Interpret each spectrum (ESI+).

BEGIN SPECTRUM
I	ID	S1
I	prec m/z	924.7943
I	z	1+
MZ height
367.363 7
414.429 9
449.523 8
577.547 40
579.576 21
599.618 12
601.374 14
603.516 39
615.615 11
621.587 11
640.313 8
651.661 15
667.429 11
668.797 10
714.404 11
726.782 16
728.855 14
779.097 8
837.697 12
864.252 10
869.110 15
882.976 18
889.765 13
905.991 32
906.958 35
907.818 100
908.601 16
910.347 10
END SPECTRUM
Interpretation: Ion formula probably C59H106NO6+. tR 4234 s.

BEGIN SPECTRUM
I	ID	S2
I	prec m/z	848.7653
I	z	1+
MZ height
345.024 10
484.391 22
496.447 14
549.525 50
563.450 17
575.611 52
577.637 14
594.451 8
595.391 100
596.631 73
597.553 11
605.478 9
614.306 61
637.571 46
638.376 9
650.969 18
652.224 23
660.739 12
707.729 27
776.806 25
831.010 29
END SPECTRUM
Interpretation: Ion formula probably C53H102NO6+. tR 4235 s.

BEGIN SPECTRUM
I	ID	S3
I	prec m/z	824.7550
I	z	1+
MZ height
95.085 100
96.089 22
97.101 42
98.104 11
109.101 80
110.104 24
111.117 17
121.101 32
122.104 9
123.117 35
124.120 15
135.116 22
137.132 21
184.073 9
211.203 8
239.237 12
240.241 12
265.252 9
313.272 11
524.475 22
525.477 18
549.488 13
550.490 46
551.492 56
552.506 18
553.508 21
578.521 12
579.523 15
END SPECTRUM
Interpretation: Fragments with one fitting formula: 137.132 C10H17+, 135.116 C10H15+, 123.117 C9H15+, 121.101 C9H13+, 111.117 C8H15+, 109.101 C8H13+, 97.101 C7H13+, 95.085 C7H11+. tR 4237 s.

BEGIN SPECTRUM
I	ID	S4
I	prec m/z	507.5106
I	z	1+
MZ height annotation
95.085 17 C7H11+
97.065 2
97.101 17 C7H13+
103.075 3 C5H11O2+
109.101 13 C8H13+
111.081 2 C7H11O+
111.117 12 C8H15+
121.101 3 C9H13+
123.117 9 C9H15+
125.096 3 C8H13O+
125.132 3 C9H17+
135.117 6 C10H15+
137.132 5 C10H17+
139.112 4 C9H15O+
149.132 5 C11H17+
151.148 3 C11H19+
153.127 5 C10H17O+
163.148 3 C12H19+
167.143 4 C11H19O+
177.163 2 C13H21+
181.159 2 C12H21O+
191.179 2 C14H23+
243.017 3
271.047 2
433.439 3 C30H57O+
435.454 2
453.466 45 C30H61O2+
507.512 100 precursor
END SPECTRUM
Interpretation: Ion formula probably C34H67O2+. tR 4241 s.

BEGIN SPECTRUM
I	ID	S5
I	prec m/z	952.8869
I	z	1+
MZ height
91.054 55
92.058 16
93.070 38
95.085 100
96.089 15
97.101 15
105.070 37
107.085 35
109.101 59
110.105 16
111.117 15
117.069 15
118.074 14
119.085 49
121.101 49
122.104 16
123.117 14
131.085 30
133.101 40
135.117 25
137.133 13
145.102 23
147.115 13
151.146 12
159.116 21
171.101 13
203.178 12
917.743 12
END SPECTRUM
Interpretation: Fragments with one fitting formula: 159.116 C12H15+, 145.102 C11H13+, 137.133 C10H17+, 135.117 C10H15+, 133.101 C10H13+, 131.085 C10H11+, 123.117 C9H15+, 121.101 C9H13+, 119.085 C9H11+, 117.069 C9H9+, 111.117 C8H15+, 109.101 C8H13+, 107.085 C8H11+, 105.070 C8H9+, 97.101 C7H13+, 95.085 C7H11+, 93.070 C7H9+, 91.054 C7H7+. tR 4244 s.

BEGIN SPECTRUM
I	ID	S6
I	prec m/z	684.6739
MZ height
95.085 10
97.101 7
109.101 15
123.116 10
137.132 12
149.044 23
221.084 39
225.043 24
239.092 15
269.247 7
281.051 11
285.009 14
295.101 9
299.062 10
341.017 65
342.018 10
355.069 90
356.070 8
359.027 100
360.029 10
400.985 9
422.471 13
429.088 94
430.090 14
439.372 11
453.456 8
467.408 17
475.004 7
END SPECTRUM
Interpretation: Fragments with one fitting formula: 137.132 C10H17+, 123.116 C9H15+, 109.101 C8H13+, 97.101 C7H13+, 95.085 C7H11+. tR 4251 s.

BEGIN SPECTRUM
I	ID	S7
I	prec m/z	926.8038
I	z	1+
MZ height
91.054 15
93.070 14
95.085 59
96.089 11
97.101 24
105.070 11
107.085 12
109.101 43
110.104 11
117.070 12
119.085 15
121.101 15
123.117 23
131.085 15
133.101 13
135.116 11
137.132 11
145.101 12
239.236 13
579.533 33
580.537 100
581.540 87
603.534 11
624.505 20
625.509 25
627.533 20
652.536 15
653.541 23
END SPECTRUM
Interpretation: Ion formula probably C59H106NO6+. The selected precursor is its M+2 isotope peak. tR 4261 s.

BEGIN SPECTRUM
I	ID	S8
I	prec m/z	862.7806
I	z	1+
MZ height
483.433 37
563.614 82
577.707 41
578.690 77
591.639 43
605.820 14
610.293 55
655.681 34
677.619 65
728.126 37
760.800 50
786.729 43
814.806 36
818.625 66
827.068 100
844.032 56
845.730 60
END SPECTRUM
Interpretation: Ion formula probably C54H104NO6+. tR 4263 s.

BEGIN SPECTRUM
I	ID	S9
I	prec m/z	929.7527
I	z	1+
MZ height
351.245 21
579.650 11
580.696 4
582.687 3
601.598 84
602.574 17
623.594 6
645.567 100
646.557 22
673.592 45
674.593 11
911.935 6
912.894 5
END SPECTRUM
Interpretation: Composition C59H102NaO6+; not identified further. A better scan would help confirm this. tR 4264 s.

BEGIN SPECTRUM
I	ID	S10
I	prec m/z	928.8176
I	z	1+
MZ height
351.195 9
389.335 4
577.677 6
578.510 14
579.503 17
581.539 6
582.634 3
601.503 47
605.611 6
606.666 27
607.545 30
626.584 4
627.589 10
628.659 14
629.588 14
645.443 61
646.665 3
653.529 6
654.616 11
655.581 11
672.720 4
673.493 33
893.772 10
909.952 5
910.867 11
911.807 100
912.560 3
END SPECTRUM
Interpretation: Ion formula probably C59H108NO6+. The selected precursor is its M+2 isotope peak. tR 4278 s.

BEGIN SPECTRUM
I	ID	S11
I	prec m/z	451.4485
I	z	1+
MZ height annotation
93.070 8 C7H9+
95.085 100 C7H11+
97.065 11 C6H9O+
97.101 72 C7H13+
103.075 21 C5H11O2+
107.085 10 C8H11+
109.101 71 C8H13+
111.080 7 C7H11O+
111.117 33 C8H15+
117.090 8 C6H13O2+
121.101 19 C9H13+
123.116 42 C9H15+
125.096 14 C8H13O+
125.132 9 C9H17+
135.117 19 C10H15+
137.132 15 C10H17+
139.112 18 C9H15O+
149.132 21 C11H17+
151.148 10 C11H19+
153.127 13 C10H17O+
163.148 10 C12H19+
167.143 8 C11H19O+
177.163 10 C13H21+
191.178 6
215.199 8 C13H27O2+
366.884 8
397.403 53 C26H53O2+
451.450 34 precursor
END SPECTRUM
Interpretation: Ion formula probably C30H59O2+. A better scan would help confirm this. tR 4280 s.
Candidates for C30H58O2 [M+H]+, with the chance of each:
Cetyl myristoleate, CCCCC=CCCCCCCCC(=O)OCCCCCCCCCCCCCCCC 0.08
Lauryl oleate, CCCCCCCCC=CCCCCCCCC(=O)OCCCCCCCCCCCC 0.04
something else 0.88

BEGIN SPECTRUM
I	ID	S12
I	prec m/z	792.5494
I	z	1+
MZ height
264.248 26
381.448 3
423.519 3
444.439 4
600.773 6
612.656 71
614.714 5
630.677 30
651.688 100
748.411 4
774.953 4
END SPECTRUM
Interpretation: Composition C45H79NO8P+; not identified further. A better scan would help confirm this. Much of the strong signal is not assigned to this ion. tR 4282 s.

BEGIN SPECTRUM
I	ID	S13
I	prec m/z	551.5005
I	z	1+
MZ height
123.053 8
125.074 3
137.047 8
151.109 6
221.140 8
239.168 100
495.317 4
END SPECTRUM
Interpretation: Composition C35H67O4+; not identified further. A better scan would help confirm this. tR 4285 s.

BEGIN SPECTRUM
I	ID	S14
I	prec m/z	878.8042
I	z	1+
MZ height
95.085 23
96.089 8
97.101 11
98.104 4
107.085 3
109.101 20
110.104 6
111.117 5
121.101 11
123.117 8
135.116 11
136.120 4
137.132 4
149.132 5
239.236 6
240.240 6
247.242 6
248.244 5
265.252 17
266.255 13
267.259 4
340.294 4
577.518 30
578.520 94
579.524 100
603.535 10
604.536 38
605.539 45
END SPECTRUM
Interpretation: Fragments with one fitting formula: 149.132 C11H17+, 135.116 C10H15+, 123.117 C9H15+, 121.101 C9H13+, 109.101 C8H13+, 97.101 C7H13+, 95.085 C7H11+. tR 4286 s.

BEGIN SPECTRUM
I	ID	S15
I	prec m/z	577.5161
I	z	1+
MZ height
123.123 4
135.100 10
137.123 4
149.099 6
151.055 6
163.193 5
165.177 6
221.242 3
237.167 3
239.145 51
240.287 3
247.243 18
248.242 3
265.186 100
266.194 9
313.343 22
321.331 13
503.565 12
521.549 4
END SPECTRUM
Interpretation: Composition C37H69O4+; not identified further. A better scan would help confirm this. tR 4288 s.

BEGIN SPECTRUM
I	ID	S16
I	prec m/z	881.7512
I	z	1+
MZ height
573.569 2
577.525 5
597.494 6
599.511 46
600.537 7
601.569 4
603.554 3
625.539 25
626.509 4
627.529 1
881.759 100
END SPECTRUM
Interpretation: Composition C55H102NaO6+; not identified further. A better scan would help confirm this. tR 4293 s.

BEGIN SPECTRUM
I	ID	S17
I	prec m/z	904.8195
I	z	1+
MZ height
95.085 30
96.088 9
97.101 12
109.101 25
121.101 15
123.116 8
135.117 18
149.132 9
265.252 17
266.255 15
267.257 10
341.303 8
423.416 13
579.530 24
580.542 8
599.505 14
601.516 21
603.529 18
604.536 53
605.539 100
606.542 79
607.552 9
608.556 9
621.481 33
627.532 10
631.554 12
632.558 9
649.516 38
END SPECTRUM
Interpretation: Ion formula probably C57H108NO6+. The selected precursor is its M+2 isotope peak. tR 4293 s.

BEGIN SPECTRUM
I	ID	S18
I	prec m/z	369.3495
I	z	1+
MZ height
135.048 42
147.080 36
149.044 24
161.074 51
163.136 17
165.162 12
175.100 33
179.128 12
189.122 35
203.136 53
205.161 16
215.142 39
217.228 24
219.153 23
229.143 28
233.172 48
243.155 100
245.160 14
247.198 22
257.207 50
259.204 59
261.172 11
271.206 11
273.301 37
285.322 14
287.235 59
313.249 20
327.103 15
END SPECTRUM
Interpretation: Composition C27H45+; not identified further. A better scan would help confirm this. Much of the strong signal is not assigned to this ion. tR 4302 s.

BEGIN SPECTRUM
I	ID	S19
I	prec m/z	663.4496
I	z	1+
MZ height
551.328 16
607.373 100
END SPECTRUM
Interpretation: Composition C42H64O4P+; not identified further. A better scan would help confirm this. Much of the strong signal is not assigned to this ion. tR 4305 s.

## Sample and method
Source: Mus musculus
Mass spectrometer: LTQ Orbitrap Velos
Preparation in this study: MPLEx chloroform/methanol extraction of homogenized cortex, lipid phase analysed by reversed-phase LC-MS/MS (C18 HSS T3 150 mm column), positive mode, LTQ Orbitrap Velos.
Sample metadata: treatment: mock (PBS); time: 1 days; material: brain cortex; method: LC-MS/MS lipidomics, positive mode, C18 150 mm; extract: MPLEx chloroform/methanol, lipid phase; strain: C57BL/6J
Data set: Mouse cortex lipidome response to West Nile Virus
